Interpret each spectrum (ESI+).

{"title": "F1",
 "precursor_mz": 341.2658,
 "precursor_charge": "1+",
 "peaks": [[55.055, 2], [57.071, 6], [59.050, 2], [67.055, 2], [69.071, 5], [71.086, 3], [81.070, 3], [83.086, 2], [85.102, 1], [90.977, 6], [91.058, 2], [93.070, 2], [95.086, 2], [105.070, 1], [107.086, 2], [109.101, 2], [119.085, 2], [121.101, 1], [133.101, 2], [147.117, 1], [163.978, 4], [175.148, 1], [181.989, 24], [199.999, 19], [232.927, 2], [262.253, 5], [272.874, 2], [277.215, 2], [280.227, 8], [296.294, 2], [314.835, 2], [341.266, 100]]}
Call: Fragments with one fitting formula: 121.101 C9H13+, 119.085 C9H11+, 109.101 C8H13+, 107.086 C8H11+, 105.070 C8H9+, 95.086 C7H11+, 93.070 C7H9+, 85.102 C6H13+, 83.086 C6H11+, 81.070 C6H9+, 71.086 C5H11+, 67.055 C5H7+, 59.050 C3H7O+, 55.055 C4H7+. Eluted at 4174 s.

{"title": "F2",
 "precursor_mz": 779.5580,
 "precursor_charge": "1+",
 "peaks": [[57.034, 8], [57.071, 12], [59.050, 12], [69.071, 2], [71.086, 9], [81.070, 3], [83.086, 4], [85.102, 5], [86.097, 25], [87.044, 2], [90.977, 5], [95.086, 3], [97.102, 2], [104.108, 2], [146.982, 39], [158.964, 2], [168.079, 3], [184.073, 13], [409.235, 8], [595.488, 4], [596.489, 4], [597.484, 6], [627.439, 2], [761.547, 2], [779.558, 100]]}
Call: Fragments with one fitting formula: 95.086 C7H11+, 86.097 C5H12N+, 85.102 C6H13+, 83.086 C6H11+, 81.070 C6H9+, 71.086 C5H11+. Eluted at 4185 s.

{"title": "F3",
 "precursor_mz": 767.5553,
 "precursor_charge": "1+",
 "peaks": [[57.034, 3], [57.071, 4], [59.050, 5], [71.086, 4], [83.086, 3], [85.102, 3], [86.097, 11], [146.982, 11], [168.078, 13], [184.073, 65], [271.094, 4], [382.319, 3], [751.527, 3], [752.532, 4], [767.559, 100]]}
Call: Fragments with one fitting formula: 86.097 C5H12N+, 71.086 C5H11+. Eluted at 4176 s.

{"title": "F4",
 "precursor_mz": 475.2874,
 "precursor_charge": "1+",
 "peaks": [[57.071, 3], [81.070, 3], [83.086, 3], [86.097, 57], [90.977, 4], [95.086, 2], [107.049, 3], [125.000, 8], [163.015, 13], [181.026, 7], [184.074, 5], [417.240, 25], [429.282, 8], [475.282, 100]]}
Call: Precursor loses CH2O2 to 429.282. Fragments with one fitting formula: 86.097 C5H12N+, 81.070 C6H9+. Eluted at 4168 s.

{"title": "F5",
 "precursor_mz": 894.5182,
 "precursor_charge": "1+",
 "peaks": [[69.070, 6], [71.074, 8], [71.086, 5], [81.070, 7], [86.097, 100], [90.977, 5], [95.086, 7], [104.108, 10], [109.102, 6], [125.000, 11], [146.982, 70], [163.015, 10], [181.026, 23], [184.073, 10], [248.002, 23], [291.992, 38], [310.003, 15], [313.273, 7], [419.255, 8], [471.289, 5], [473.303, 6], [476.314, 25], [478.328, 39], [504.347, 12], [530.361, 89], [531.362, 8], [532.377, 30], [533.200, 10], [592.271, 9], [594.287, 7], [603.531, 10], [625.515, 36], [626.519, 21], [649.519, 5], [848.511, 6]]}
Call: Fragments with one fitting formula: 109.102 C8H13+, 104.108 C5H14NO+, 95.086 C7H11+, 86.097 C5H12N+, 81.070 C6H9+, 69.070 C5H9+. Eluted at 4184 s.

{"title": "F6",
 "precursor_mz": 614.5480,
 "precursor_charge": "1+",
 "peaks": [[59.050, 10, "C3H7O+"], [65.008, 1], [69.070, 1, "C5H9+"], [73.029, 1, "C3H5O2+"], [80.948, 1], [81.070, 1, "C6H9+"], [83.086, 1, "C6H11+"], [86.097, 3, "C5H12N+"], [87.044, 1, "C4H7O2+"], [89.060, 5], [90.977, 10], [101.060, 5, "C5H9O2+"], [103.076, 1, "C5H11O2+"], [115.075, 1, "C6H11O2+"], [117.091, 2, "C6H13O2+"], [146.982, 4], [184.073, 1], [284.344, 1], [325.936, 1], [328.243, 1], [371.754, 1], [614.547, 100, "C38H73NNaO3+ (precursor)"]]}
Call: A weak lead: Cer 38:2;O2, C38H73NO3, [M+Na]+. Another ion of the same compound would help confirm this. Eluted at 4168 s.

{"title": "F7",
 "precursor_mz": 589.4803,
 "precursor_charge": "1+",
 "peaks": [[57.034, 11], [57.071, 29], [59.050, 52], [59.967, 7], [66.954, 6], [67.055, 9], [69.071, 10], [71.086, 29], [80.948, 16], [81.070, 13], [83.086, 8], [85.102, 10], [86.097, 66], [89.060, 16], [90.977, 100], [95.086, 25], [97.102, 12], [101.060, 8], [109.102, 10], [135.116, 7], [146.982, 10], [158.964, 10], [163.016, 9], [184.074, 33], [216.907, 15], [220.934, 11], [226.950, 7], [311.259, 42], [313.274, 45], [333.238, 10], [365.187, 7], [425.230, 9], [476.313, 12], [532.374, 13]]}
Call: Fragments with one fitting formula: 109.102 C8H13+, 101.060 C5H9O2+, 97.102 C7H13+, 95.086 C7H11+, 89.060 C4H9O2+, 86.097 C5H12N+, 85.102 C6H13+, 83.086 C6H11+, 81.070 C6H9+, 71.086 C5H11+, 69.071 C5H9+. Often a marker: 89.060 (polyethylene glycol unit); isomers are possible. Eluted at 4176 s.

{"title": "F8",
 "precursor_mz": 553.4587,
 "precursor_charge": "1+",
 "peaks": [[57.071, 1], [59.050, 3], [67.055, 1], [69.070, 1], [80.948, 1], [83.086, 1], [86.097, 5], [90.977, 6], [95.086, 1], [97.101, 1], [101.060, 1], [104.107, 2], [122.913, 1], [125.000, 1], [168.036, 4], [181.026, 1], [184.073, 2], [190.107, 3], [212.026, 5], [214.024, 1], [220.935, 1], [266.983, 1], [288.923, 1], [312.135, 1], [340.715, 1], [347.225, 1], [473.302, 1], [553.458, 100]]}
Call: Fragments with one fitting formula: 104.107 C5H14NO+, 101.060 C5H9O2+, 97.101 C7H13+, 95.086 C7H11+, 86.097 C5H12N+, 83.086 C6H11+, 69.070 C5H9+, 67.055 C5H7+, 59.050 C3H7O+. Often a marker: 104.107 (choline); isomers are possible. Eluted at 4183 s.

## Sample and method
Species: Bathymodiolus brooksi
MS platform: Q Exactive
Preparation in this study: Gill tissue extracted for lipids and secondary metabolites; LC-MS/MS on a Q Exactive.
Material: gill tissue
Data set: Bathymodiolus comp
